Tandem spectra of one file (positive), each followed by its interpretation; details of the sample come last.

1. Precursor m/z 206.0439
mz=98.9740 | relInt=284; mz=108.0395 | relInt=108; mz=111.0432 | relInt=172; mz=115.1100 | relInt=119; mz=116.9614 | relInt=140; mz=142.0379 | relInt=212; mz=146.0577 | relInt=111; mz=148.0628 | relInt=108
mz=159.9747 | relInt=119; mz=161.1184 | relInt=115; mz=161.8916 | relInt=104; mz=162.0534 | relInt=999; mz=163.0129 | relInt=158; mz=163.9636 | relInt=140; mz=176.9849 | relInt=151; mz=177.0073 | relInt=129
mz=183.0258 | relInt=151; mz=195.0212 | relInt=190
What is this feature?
Tentative composition C10H8NO4+. Much of the strong signal is not assigned to this ion. Retention time: 1.0 min.

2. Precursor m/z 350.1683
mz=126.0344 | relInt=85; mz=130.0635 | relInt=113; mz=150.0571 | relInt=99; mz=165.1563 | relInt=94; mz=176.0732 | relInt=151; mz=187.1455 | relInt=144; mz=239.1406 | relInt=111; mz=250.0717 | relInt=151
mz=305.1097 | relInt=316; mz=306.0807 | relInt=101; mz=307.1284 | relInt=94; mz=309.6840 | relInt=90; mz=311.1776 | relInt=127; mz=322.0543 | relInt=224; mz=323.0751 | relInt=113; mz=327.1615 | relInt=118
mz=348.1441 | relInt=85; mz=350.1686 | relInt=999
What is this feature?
Mass differences fit C2H7N to 305.1097. No formula scored well. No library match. Retention time: 1.4 min.

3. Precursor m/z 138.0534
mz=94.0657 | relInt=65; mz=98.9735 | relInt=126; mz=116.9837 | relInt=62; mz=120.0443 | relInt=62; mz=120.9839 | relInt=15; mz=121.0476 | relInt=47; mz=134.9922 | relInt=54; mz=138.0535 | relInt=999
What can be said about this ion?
Tentative composition C7H8NO2+. Possibly formed in the source. Retention time: 1.5 min.

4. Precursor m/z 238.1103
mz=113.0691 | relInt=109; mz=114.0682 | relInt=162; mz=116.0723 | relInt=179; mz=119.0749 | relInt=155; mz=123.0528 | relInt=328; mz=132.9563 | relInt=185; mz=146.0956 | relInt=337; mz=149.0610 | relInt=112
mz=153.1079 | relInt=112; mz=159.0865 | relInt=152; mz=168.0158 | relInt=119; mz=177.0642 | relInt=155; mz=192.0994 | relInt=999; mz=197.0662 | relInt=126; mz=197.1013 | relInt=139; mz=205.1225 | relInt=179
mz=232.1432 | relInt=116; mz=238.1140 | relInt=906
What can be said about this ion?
Small ions: 146.0956 C10H12N+. No formula scored well. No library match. Retention time: 1.6 min.

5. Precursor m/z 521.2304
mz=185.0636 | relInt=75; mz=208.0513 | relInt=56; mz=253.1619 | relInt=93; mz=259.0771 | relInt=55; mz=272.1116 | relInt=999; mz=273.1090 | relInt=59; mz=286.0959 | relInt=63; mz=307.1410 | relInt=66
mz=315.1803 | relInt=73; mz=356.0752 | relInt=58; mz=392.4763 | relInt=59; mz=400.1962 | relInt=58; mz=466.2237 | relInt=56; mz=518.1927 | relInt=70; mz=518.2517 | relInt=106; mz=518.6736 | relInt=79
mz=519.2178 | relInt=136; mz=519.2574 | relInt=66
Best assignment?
[2M+Na]+ of C10H19NO6; best candidate, uncertain: CCOC1OC(CO)C(O)C(O)C1NC(C)=O. Another ion of the same compound would help confirm this. Estimated probability 0.57. Retention time: 1.6 min.
Assigned peaks: 185.0636: C5H13O7+; 253.1619: C11H25O6+; 272.1116: C12H18NO6+; 356.0752: C9H19NNaO12+; 400.1962: C19H30NO8+

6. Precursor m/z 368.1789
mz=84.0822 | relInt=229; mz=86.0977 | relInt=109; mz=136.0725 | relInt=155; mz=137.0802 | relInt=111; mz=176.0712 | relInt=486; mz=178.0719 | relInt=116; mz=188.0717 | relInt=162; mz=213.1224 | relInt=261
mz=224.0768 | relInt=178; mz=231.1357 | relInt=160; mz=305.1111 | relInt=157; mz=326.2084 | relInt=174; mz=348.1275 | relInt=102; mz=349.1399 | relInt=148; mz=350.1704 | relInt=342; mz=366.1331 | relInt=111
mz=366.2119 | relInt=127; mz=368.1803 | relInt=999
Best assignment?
No formula scored well. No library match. Retention time: 1.6 min.

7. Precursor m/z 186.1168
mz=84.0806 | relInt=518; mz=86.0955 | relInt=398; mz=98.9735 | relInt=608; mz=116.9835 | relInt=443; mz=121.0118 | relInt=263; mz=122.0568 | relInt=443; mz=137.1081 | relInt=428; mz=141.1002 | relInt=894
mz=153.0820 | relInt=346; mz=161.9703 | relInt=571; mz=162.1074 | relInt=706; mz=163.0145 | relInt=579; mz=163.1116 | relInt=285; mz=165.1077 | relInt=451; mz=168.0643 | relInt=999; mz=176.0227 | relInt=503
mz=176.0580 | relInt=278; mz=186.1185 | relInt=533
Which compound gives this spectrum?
No formula scored well. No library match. Retention time: 1.6 min.

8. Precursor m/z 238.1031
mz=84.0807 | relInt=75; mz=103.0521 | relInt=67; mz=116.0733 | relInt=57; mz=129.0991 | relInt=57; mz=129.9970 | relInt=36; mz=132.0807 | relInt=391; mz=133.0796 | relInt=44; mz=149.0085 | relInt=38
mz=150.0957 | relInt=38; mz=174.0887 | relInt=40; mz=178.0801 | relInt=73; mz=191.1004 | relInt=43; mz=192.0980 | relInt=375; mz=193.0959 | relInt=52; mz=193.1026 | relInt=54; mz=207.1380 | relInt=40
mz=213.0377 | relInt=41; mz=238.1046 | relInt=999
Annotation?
Tentative composition C10H17NNaO4+. Another ion of the same compound would help confirm this. Estimated probability 0.65. Retention time: 1.6 min.
Assigned peaks: 84.0807: C5H10N+; 132.0807: C9H10N+; 174.0887: C9H13NNaO+ loss of CH2O2 + H2O; 192.0980: C9H15NNaO2+ loss of CH2O2; 238.1046: precursor

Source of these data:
Source: Mus musculus
Mass spectrometer: maXis
Extract: ethanol-water (9:1)
Method: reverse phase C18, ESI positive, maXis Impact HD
Treatment: normal chow diet
Strain: C57Bl/6
Material: feces
Time: 6 months
Genotype: wild type
Antibiotics: none
Dataset: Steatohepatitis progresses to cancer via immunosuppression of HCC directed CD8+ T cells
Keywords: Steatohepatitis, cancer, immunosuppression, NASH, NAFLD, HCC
